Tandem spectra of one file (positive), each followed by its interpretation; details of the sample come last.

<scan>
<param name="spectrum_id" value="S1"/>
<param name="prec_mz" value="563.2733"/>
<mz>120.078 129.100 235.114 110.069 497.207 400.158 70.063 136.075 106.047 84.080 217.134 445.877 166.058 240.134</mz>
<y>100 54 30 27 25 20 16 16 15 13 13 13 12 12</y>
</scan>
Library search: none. No confident formula. Fragments with one fitting formula: 84.080 C5H10N+, 70.063 C4H8N+. Often a marker: 70.063 (proline immonium); isomers are possible. Observed at 3.7 min.

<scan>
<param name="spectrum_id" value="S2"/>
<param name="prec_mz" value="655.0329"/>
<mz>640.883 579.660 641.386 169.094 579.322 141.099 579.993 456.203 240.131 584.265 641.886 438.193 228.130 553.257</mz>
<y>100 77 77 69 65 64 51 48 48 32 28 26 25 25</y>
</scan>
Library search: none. No confident formula. Losses from the precursor: C2H5NO2 to 579.993. Observed at 3.8 min.

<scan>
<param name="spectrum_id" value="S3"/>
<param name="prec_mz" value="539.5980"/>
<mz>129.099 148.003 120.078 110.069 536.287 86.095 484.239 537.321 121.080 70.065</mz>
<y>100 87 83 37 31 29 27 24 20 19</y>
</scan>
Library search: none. No confident formula. Fragments with one fitting formula: 86.095 C5H12N+, 70.065 C4H8N+. Often a marker: 86.095 (leucine or isoleucine immonium), 70.065 (proline immonium); isomers are possible. Observed at 4.0 min.

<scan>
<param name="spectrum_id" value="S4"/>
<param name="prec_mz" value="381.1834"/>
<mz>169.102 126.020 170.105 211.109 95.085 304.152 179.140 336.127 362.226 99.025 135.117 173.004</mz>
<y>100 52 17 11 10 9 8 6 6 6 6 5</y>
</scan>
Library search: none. Tentative formulas, best first: C19H29N2O4S+, score 0.23. Fragments with one fitting formula: 135.117 C10H15+, 95.085 C7H11+. Observed at 4.5 min.

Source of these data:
Sample origin: Mus musculus
MS platform: impact
Method: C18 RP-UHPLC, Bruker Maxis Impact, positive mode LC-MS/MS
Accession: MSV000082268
